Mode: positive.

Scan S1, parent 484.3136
70.0645:16[C4H8N+] 86.0949:17[C5H12N+] 87.0967:5 120.0796:7[C8H10N+] 143.0802:7[C6H11N2O2+] 159.0914:5[C10H11N2+] 166.0946:6 183.1428:5 229.1543:100[C11H21N2O3+] 230.1544:9 255.1514:5 266.1552:7
Interpretation: Tentative composition C23H42N5O6+. Class: Polypeptides. (p = 0.86). It comes off at 3.5 min.

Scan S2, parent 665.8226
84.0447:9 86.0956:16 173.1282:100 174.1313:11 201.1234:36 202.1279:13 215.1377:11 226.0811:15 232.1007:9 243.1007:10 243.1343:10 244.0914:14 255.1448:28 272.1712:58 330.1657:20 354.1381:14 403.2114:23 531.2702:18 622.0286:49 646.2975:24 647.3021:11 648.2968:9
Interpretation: Low-mass fragments fit 86.0956 C5H12N+. Often a marker: 86.0956 (leucine or isoleucine immonium); isomers are possible. Formula: undetermined. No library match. It comes off at 3.2 min.

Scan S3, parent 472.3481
85.1009:18[C6H13+] 89.0592:100[C4H9O2+] 97.0637:42[C6H9O+] 105.0677:12 107.0858:21[C8H11+] 129.1269:28[C8H17O+] 133.0848:89[C6H13O3+] 159.1168:24[C12H15+] 173.1542:20 174.1565:14 177.1127:24 217.1824:16 221.1339:12 371.2383:14 430.2630:15 455.3162:20
Interpretation: Tentative composition C22H50NO9+. This spectrum alone may not be enough to confirm it. (p = 0.56). It comes off at 5.1 min.
Possible structures for C22H46O9 [M+NH4]+ (probability): CCCCCCOCCOCCOCCOCCOCCOCCOCCOCCO: 10%; CCC(C)CCOCCOCCOCCOCCOCCOCCOCCOCCO: 4%; something else: 86%

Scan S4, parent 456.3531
71.0842:15[C5H11+] 89.0596:100[C4H9O2+] 95.0843:9[C7H11+] 107.0821:13 113.1344:13 119.0848:17[C9H11+] 121.1004:11[C9H13+] 133.0853:90[C6H13O3+] 134.0863:9 135.1168:18[C10H15+] 145.1017:9 147.1165:9[C11H15+] 157.1579:17[C10H21O+] 161.1319:17[C12H17+] 173.1299:16 175.1463:11[C13H19+] 177.1101:57[C8H17O4+] 187.1488:14 201.1665:15 215.1759:11 327.2011:11 439.3196:11
Interpretation: Tentative composition C22H50NO8+. This spectrum alone may not be enough to confirm it. (p = 0.62). It comes off at 5.9 min.
Possible structures for C22H46O8 [M+NH4]+ (probability): CCCCCCCCOCCOCCOCCOCCOCCOCCOCCO: 20%; something else: 80%

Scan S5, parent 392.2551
84.0839:3 86.0951:26[C5H12N+] 120.0796:100[C8H10N+] 121.0827:7 233.1631:29[C14H21N2O+ (C7H13NO3 lost)] 245.1885:5[C17H25O+ (C4H9N3O3 lost)] 312.1597:4 377.2337:4
Interpretation: [M+H]+ of C21H33N3O4; a weak lead is Phe-Leu-Ile, CCC(C)C(NC(=O)C(CC(C)C)NC(=O)C(N)Cc1ccccc1)C(=O)O or something close to it. Class: Polypeptides. (p = 0.53). It comes off at 3.8 min.

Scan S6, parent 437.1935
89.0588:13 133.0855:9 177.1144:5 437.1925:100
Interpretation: Tentative composition C24H30NaO6+. (p = 0.56). It comes off at 5.9 min.

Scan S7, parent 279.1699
84.9585:5 103.0540:12[C8H7+ (C7H16N2O3 lost)] 120.0793:100[C8H10N+ (C7H13NO3 lost)] 121.0841:12
Interpretation: [M+H]+ of C15H22N2O3; a weak lead is 2-[[(2S)-2-amino-3-phenylpropanoyl]amino]hexanoic acid, CCCCC(NC(=O)C(N)Cc1ccccc1)C(=O)O or something close to it. Class: Carboxylic acids and derivatives. (p = 0.52). It comes off at 2.8 min.

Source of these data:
Organism or sample type: Mus musculus
Mass spectrometer: maXis
Material: fecal pellet
Time: post-injection day 1
Treatment: control (no stimulation)
Extract: 50% methanol
Genotype: ChAT-Cre
Latitude and longitude as deposited: 34.15 N, 118.14 W
Method: C18 UHPLC maXis positive
Data set: Caltech - Metabolomics Mouse Gut Samples
